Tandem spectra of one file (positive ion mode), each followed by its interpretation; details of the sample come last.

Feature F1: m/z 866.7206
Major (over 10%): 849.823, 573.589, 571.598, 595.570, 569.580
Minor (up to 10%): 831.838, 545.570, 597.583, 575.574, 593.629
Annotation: Tentative composition C55H96NO6+. A better scan would help confirm this. Some main peaks are unassigned, so the spectrum may be mixed. Retention 26.0 min.

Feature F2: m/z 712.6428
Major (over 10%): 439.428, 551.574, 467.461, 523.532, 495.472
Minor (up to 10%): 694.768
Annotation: The ion is C43H86NO6+. A better scan would help confirm this. Some main peaks are unassigned, so the spectrum may be mixed. Retention 26.1 min.

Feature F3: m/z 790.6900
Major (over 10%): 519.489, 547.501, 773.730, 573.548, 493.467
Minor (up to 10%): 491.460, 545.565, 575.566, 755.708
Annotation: The ion is C49H92NO6+. A better scan would help confirm this. Retention 26.1 min.

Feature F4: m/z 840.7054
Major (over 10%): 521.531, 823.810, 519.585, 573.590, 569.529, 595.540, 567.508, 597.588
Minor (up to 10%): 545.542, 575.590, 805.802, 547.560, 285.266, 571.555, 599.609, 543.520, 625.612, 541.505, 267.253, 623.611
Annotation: Tentative composition C53H94NO6+. Retention 26.1 min.

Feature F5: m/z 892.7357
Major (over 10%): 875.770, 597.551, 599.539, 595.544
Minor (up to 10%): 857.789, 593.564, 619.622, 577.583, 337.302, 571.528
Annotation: Tentative composition C57H98NO6+. Retention 26.2 min.

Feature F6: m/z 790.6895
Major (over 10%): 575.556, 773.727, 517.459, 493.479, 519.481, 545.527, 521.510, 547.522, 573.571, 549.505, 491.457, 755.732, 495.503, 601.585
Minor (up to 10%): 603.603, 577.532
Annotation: The ion is C49H92NO6+. A better scan would help confirm this. Retention 26.2 min.

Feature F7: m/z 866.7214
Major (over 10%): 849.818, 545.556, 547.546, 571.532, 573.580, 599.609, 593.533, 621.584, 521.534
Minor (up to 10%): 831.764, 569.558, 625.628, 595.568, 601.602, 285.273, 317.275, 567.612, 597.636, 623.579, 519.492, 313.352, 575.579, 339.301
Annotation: Tentative composition C55H96NO6+. Retention 26.3 min.

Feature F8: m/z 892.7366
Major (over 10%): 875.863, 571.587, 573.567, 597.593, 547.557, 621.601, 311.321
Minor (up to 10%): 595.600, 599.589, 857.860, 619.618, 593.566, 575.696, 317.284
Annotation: Tentative composition C57H98NO6+. Retention 26.3 min.

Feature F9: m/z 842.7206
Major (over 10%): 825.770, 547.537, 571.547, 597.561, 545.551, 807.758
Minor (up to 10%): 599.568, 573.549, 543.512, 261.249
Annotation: Tentative composition C53H96NO6+. Retention 26.4 min.

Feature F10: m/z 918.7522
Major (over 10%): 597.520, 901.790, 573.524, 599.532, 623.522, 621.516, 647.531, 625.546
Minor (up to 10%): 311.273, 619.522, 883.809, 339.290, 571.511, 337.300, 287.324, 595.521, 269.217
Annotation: The ion is C59H100NO6+. Retention 26.5 min.

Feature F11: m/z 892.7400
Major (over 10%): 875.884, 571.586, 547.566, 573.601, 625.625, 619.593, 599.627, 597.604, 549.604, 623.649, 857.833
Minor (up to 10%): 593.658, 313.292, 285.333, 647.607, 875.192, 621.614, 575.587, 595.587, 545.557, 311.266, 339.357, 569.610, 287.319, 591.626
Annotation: Tentative composition C57H98NO6+. A better scan would help confirm this. Retention 26.6 min.

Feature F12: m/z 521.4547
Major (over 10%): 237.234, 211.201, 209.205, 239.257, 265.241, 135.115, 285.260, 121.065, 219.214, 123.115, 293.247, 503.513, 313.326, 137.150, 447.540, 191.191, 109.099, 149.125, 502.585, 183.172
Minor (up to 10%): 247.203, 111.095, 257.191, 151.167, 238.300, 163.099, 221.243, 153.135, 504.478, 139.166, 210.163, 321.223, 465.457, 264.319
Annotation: Tentative composition C33H61O4+. Retention 26.6 min.

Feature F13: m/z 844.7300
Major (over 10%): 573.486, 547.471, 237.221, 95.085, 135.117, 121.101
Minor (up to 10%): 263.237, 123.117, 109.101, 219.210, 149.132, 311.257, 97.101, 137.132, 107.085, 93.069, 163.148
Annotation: Fragments with one fitting formula: 149.132 C11H17+, 135.117 C10H15+, 123.117 C9H15+, 121.101 C9H13+, 109.101 C8H13+, 95.085 C7H11+. Retention 26.7 min.

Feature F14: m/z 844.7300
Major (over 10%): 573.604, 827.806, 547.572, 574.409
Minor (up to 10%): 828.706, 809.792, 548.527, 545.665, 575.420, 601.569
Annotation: Tentative composition C53H96NO6+. The selected precursor is its M+2 isotope peak. Retention 26.7 min.

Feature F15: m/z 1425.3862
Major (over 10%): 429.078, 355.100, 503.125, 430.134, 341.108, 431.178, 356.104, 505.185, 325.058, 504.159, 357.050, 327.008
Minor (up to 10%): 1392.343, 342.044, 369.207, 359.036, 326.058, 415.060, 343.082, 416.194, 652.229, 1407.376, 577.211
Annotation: Likely siloxane background ion. A better scan would help confirm this. Retention 26.7 min.

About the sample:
Organism: Homo sapiens
MS platform: LTQ Velos ETD
Sample metadata: method: LC-MS/MS lipidomics positive mode; clinical group: reference population, no known metabolic disease; material: blood plasma
Project: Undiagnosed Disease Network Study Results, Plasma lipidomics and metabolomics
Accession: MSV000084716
